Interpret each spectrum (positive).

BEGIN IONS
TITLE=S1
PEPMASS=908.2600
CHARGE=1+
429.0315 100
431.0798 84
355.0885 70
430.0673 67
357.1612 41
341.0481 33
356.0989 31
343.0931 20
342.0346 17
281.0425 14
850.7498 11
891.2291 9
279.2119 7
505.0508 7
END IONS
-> Likely siloxane background ion. This scan alone may not settle the call. (p = 0.82). It comes off at 1437 s.

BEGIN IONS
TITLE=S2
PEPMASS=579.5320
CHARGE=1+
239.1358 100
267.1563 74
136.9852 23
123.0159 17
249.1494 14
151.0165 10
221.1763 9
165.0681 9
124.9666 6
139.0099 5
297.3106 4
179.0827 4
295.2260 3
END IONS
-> Ion formula C37H71O4+; adduct and structure open. This scan alone may not settle the call. It comes off at 1439 s.

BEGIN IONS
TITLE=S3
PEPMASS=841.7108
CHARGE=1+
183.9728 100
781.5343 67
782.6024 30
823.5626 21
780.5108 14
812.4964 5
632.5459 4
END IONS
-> Ion formula C49H98N2O6P+; adduct and structure open. This scan alone may not settle the call. Much of the strong signal is not assigned to this ion. It comes off at 1440 s.

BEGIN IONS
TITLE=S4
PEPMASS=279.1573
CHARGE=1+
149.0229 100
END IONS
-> Likely formula C16H22O4 ([M+H]+, ion C16H23O4+). (p = 0.78). It comes off at 1447 s.
Assigned peaks: 149.0229: C8H5O3+
Possible structures for C16H22O4 [M+H]+ (probability): Dibutyl phthalate, CCCCOC(=O)c1ccccc1C(=O)OCCCC (0.27) | Diisobutyl phthalate, CC(C)COC(=O)c1ccccc1C(=O)OCC(C)C (0.06) | Octyl hydrogen phthalate, CCCCCCCCOC(=O)c1ccccc1C(=O)O (0.06) | something else (0.61)

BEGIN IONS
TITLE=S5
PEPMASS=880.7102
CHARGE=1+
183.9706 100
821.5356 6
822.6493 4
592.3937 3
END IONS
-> Tentative composition C52H99NO7P+. This scan alone may not settle the call. Much of the strong signal is not assigned to this ion. It comes off at 1448 s.

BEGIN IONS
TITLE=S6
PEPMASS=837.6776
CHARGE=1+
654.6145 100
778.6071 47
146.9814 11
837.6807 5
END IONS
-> Probably SM 42:1;O2, C47H95N2O6P, as [M+Na]+. (p = 0.83). It comes off at 1450 s.
Assigned peaks: 837.6807: C47H95N2NaO6P+ (precursor) | 778.6071: C44H86NNaO6P+ (loss of C3H9N) | 146.9814: C2H5NaO4P+

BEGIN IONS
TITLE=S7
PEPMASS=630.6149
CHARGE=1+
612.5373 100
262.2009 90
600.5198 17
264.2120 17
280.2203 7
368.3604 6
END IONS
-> Tentative composition C42H80NO2+. This scan alone may not settle the call. Much of the strong signal is not assigned to this ion. It comes off at 1462 s.

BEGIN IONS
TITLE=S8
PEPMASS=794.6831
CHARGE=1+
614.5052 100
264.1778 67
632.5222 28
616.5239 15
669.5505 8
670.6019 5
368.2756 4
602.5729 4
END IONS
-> Ion formula C48H92NO7+; adduct and structure open. This scan alone may not settle the call. Much of the strong signal is not assigned to this ion. It comes off at 1463 s.

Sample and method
Source: Homo sapiens
Mass spectrometer: LTQ Velos ETD
Preparation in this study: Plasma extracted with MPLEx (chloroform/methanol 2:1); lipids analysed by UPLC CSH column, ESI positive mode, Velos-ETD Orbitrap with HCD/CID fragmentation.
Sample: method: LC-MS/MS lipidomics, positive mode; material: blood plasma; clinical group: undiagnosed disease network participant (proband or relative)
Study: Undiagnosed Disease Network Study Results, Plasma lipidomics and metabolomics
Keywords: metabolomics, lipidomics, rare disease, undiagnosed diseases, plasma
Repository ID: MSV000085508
